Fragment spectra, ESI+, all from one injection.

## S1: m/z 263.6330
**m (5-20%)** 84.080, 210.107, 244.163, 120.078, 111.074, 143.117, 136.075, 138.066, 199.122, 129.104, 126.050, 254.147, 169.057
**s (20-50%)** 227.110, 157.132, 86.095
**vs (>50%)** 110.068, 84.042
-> Not annotated. It comes off at 0.6 min.

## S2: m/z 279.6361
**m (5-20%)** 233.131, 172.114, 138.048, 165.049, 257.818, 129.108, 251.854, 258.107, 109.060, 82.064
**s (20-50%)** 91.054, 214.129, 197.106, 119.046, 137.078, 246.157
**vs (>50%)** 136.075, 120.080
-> Unassigned. It comes off at 1.0 min.

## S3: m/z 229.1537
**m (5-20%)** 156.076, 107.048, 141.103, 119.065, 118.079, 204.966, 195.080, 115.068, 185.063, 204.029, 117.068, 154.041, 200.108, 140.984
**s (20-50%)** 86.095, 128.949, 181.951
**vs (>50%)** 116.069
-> The ion is C11H21N2O3+. This scan alone may not settle the call. Much of the strong signal is not assigned to this ion. It comes off at 0.9 min.

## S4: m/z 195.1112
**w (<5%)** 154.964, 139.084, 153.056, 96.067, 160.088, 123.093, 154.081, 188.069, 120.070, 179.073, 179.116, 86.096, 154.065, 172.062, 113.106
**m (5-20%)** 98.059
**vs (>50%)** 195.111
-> The ion is C10H15N2O2+. This scan alone may not settle the call. It comes off at 0.9 min.

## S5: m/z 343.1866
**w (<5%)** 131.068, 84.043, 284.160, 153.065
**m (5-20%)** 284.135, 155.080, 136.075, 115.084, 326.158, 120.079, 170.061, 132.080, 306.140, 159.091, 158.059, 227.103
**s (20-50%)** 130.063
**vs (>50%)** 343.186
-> Losses from the precursor: NH3 to 326.158. The ion is C17H23N6O2+. Class: Indoles and derivatives. This scan alone may not settle the call. Estimated probability 0.96. It comes off at 0.9 min.

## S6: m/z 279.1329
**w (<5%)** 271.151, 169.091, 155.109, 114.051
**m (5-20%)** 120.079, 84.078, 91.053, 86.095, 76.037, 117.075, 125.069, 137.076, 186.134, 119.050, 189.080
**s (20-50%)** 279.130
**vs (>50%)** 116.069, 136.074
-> Likely tyrosyl-proline, NC(Cc1ccc(O)cc1)C(=O)N1CCCC1C(=O)O or a close isomer (C14H18N2O4, [M+H]+). Class: Carboxylic acids and derivatives. Estimated probability 0.75. It comes off at 0.7 min.
Possible structures for C14H18N2O4 [M+H]+ (probability): 43% tyrosyl-proline, NC(Cc1ccc(O)cc1)C(=O)N1CCCC1C(=O)O; 57% something else

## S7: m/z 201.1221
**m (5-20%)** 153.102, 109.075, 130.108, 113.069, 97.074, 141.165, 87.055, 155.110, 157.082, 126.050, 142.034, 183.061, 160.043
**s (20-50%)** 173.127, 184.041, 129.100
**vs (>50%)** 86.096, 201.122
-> Losses from the precursor: CO to 173.127. Likely formula C9H16N2O3 ([M+H]+, ion C9H17N2O3+). This scan alone may not settle the call. Estimated probability 0.77. It comes off at 0.6 min.
Possible structures for C9H16N2O3 [M+H]+ (probability): 26% CC(C)CC1N=C(O)C(CO)N=C1O; 3% Cyclo-(Ile-Ser), CCC(C)C1NC(=O)C(CO)NC1=O; 71% something else

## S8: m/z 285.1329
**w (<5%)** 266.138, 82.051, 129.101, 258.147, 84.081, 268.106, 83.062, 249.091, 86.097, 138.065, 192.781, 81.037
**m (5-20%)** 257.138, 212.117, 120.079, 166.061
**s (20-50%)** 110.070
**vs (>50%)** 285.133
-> Losses from the precursor: CO to 257.138. [M+H]+ of C15H16N4O2; a weak lead is CYCLO(-HIS-PHE), O=C1NC(Cc2cnc[nH]2)C(=O)NC1Cc1ccccc1 or something close to it. Class: Carboxylic acids and derivatives. Estimated probability 0.66. It comes off at 0.7 min.
Possible structures (probability): 66% CYCLO(-HIS-PHE), O=C1NC(Cc2cnc[nH]2)C(=O)NC1Cc1ccccc1 as [M+H]+; 9% Phe-his, NC(Cc1ccccc1)C(=O)NC(Cc1cnc[nH]1)C(=O)O as [M+H-H2O]+; 25% something else

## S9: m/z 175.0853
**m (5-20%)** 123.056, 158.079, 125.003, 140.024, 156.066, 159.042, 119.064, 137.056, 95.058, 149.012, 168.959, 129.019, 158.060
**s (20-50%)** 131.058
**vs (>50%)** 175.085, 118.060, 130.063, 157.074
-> Losses from the precursor: H2O to 157.074, CH3NO to 130.063. It comes off at 0.8 min.

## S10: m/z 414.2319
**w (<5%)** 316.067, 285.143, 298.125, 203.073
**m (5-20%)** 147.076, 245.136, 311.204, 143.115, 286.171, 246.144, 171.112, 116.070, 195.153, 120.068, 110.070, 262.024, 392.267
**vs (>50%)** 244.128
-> Likely formula C18H31N5O6 ([M+H]+, ion C18H32N5O6+). This scan alone may not settle the call. Estimated probability 0.88. It comes off at 1.1 min.
Possible structures for C18H31N5O6 [M+H]+ (probability): 9% CCC(C)C(NC(=O)CN)C(=O)N1CCCC1C(=O)NC(CCC(N)=O)C(=O)O (in silico); 4% CC(C)CC(NC(=O)CN)C(=O)N1CCCC1C(=O)NC(CCC(N)=O)C(=O)O (in silico); 87% something else

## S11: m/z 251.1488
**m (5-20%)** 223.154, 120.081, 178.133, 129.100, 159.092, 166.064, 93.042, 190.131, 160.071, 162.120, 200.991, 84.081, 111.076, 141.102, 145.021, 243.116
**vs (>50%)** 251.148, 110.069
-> Losses from the precursor: CO to 223.154. The ion is C12H19N4O2+. This scan alone may not settle the call. It comes off at 0.6 min.

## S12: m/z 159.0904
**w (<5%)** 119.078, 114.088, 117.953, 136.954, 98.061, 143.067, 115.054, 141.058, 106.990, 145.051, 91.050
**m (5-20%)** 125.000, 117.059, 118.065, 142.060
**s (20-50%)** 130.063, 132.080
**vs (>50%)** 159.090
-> Losses from the precursor: HCN to 132.080. Tentative composition C10H11N2+. It comes off at 0.8 min.

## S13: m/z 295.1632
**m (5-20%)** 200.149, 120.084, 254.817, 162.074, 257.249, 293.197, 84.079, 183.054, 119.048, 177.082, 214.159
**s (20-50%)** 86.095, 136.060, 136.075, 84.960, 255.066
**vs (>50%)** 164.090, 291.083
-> The ion is C15H23N2O4+. This scan alone may not settle the call. Much of the strong signal is not assigned to this ion. It comes off at 1.0 min.

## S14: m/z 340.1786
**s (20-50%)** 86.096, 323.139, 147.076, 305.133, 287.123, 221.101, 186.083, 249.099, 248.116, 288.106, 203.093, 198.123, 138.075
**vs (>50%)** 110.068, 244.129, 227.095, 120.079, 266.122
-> Tentative composition C18H22N5O2+. This scan alone may not settle the call. Much of the strong signal is not assigned to this ion. It comes off at 0.8 min.

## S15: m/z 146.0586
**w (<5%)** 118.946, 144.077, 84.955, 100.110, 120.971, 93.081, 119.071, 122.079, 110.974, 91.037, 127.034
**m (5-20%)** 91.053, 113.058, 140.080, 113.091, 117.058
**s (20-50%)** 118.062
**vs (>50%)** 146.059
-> Losses from the precursor: CO to 118.062. It comes off at 0.9 min.

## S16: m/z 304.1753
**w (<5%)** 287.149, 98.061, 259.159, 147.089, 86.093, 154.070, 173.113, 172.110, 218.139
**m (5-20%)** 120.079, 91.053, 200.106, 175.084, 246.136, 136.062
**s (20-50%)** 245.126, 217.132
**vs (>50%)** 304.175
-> Losses from the precursor: NH3 to 287.149. Likely N=C(N)NCCCC1NC(=O)C(Cc2ccccc2)NC1=O or a close isomer (C15H21N5O2, [M+H]+). Class: Carboxylic acids and derivatives. Estimated probability 0.76. It comes off at 0.7 min.
Possible structures for C15H21N5O2 [M+H]+ (probability): 76% N=C(N)NCCCC1NC(=O)C(Cc2ccccc2)NC1=O; 24% something else

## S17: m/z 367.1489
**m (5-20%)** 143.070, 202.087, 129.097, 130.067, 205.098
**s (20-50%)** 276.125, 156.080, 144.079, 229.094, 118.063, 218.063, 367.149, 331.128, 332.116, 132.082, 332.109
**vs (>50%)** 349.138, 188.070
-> Losses from the precursor: H2O to 349.138, 2 H2O to 331.128. Likely formula C17H22N2O7 ([M+H]+, ion C17H23N2O7+). Estimated probability 0.76. It comes off at 0.8 min.
Possible structures for C17H22N2O7 [M+H]+ (probability): 9% N-(1-Deoxy-1-fructosyl)tryptophan, O=C(O)C(Cc1c[nH]c2ccccc12)NCC1(O)OC(CO)C(O)C1O; 9% O=C(O)C(Cc1c[nH]c2ccccc12)NCC(=O)C(O)C(O)C(O)CO; 7% NC(Cc1c[nH]c2ccccc12)C(=O)C(=O)C(O)C(O)C(O)C(O)CO; 4% NC(Cc1c[nH]c2ccccc12)C(=O)OC(C=O)C(O)C(O)C(O)CO; 4% NC(Cc1c[nH]c2ccccc12)C(=O)OCC(O)C(O)C(O)C(=O)CO; 67% something else

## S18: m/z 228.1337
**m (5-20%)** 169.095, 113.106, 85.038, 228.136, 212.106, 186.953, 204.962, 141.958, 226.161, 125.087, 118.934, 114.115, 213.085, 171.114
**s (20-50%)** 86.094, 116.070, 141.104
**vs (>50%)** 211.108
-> Losses from the precursor: NH3 to 211.108. Likely formula C10H17N3O3 ([M+H]+, ion C10H18N3O3+). Class: Carboxylic acids and derivatives. This scan alone may not settle the call. Estimated probability 0.89. It comes off at 0.7 min.
Possible structures for C10H17N3O3 [M+H]+ (probability): 27% CC(C)CC1NC(=O)C(CC(N)=O)NC1=O; 11% Cordycedipeptide A, CCC(C)C1NC(=O)C(CC(N)=O)NC1=O; 62% something else

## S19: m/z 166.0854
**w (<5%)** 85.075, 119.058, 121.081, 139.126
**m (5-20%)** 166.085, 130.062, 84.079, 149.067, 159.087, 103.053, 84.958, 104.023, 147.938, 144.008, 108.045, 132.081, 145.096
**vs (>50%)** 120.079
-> Losses from the precursor: CH2O2 to 120.079. Tentative composition C9H12NO2+. This scan alone may not settle the call. It comes off at 0.6 min.

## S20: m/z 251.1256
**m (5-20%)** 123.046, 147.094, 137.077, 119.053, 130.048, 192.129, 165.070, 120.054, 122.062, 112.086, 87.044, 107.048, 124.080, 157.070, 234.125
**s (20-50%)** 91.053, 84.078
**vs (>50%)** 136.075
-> Tentative composition C12H20NaO4+. This spectrum alone may not be enough to confirm it. Much of the strong signal is not assigned to this ion. It comes off at 0.8 min.

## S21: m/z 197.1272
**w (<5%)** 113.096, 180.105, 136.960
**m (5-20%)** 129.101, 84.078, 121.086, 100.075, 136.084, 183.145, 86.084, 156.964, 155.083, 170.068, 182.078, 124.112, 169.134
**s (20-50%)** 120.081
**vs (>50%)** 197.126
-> The ion is C10H17N2O2+. This scan alone may not settle the call. It comes off at 1.0 min.

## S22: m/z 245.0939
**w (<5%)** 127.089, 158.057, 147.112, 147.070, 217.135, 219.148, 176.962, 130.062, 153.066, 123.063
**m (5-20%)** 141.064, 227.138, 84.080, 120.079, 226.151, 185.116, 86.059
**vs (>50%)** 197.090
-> Losses from the precursor: CH4S to 197.090. Tentative composition C10H17N2O3S+. This scan alone may not settle the call. Much of the strong signal is not assigned to this ion. It comes off at 0.9 min.

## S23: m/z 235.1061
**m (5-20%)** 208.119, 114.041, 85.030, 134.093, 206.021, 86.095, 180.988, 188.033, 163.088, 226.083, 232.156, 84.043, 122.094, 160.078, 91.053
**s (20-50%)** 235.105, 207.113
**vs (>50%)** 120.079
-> The ion is C12H15N2O3+. This scan alone may not settle the call. It comes off at 1.0 min.

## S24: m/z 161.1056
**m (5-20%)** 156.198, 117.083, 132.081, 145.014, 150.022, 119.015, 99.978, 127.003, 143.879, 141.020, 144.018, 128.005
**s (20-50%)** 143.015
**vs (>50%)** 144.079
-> Losses from the precursor: NH3 to 144.079. It comes off at 1.1 min.

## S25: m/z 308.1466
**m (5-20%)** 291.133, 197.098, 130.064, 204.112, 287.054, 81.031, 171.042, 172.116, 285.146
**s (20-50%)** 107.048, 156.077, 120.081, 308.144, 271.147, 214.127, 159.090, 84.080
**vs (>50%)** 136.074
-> Tentative composition C16H22NO5+. This scan alone may not settle the call. It comes off at 0.9 min.

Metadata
Source given for the study: Homo sapiens
Mass spectrometer: maXis
Setting: anaerobic
Method: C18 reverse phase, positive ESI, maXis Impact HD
Medium: reinforced clostridial medium
Strain: Propionibacterium acnes HL053PA1
Material: culture supernatant
Extract: SPE, 100% methanol elution
Study: HMP cultures full set
